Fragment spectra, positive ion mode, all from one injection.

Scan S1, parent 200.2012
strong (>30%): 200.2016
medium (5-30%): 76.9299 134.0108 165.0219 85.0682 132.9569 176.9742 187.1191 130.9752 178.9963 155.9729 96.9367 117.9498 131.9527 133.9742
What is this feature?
Tentative composition C12H26NO+. This scan alone may not settle the call. Retention time: 329 s.

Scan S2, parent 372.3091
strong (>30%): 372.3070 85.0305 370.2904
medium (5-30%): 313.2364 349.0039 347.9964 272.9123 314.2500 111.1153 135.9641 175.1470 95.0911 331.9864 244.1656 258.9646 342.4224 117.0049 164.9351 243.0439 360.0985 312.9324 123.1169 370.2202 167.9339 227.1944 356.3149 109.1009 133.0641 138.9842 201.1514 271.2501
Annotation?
Precursor loses C3H9N to 313.2364. Fragments with one fitting formula: 123.1169 C9H15+, 109.1009 C8H13+. Retention time: 338 s.

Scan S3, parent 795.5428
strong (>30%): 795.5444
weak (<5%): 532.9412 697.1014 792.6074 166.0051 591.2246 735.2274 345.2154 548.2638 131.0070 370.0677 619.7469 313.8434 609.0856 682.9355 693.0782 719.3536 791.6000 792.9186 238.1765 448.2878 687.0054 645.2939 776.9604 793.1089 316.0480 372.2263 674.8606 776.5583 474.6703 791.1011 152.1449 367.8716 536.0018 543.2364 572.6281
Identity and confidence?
Tentative composition C39H80NaO14+. Another ion of the same compound would help confirm this. Retention time: 340 s.

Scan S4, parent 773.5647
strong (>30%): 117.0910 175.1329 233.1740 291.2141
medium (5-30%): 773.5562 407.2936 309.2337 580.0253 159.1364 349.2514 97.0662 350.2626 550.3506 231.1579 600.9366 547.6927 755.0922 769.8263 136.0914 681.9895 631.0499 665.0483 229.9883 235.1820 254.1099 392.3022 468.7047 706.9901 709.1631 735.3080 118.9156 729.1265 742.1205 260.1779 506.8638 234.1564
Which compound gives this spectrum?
Fragments: 407.2936 C28H39O2+, 349.2514 C25H33O+, 233.1740 C12H25O4+, 231.1579 C12H23O4+, 175.1329 C9H19O3+, 117.0910 C6H13O2+. Likely CC(O)COC(C)COC(C)COC(C)COC(C)COC(C)COC(C)COC(C)COC(C)COC(C)COC(C)COC(C)COC(C)CO (C39H80O14, [M+H]+). Likely class: Organooxygen compounds. Retention time: 342 s.
Chance of each structure for C39H80O14 [M+H]+: CC(O)COC(C)COC(C)COC(C)COC(C)COC(C)COC(C)COC(C)COC(C)COC(C)COC(C)COC(C)COC(C)CO 73%; other 27%

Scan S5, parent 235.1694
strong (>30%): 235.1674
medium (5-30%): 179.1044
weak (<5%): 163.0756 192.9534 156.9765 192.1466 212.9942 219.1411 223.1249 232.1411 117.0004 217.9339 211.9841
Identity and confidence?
Tentative composition C15H23O2+. Retention time: 345 s.

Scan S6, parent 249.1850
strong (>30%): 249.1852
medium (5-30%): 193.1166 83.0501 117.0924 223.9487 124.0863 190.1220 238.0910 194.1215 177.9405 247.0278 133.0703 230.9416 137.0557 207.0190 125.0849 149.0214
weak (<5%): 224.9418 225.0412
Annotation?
Tentative composition C16H25O2+. This scan alone may not settle the call. Retention time: 346 s.

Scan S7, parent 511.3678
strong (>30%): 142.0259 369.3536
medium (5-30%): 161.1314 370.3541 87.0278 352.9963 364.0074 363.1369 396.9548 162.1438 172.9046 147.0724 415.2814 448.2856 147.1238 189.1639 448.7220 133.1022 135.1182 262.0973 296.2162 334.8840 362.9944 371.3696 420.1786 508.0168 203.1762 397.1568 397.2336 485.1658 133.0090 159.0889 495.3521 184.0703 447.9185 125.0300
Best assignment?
Fragments with one fitting formula: 147.1238 C5H15N4O+, 135.1182 C10H15+, 133.1022 C10H13+. Retention time: 350 s.

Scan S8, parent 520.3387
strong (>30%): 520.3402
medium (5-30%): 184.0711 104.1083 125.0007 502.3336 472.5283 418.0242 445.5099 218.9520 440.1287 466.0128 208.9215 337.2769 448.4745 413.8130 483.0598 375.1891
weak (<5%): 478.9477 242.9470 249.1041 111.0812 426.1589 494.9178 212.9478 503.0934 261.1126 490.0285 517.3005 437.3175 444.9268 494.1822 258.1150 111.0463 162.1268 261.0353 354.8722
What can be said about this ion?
Assigned ions: 502.3336 C26H49NO6P+, 125.0007 C2H6O4P+, 111.0812 C7H11O+, 104.1083 C5H14NO+. Ion formula C26H51NO7P+; adduct and structure open. Retention time: 352 s.

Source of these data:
Organism or sample type: Homo sapiens
Acquired on: impact
Preparation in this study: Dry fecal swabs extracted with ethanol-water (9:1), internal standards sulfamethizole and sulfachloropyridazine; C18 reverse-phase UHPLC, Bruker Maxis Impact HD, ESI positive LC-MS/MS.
Time: day 18
Material: feces
Method: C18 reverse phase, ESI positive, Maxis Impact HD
Clinical group: healthy
Extract: ethanol-water (9:1)
Study: Malawi Legume Study
Tags: Stool, metabolomics
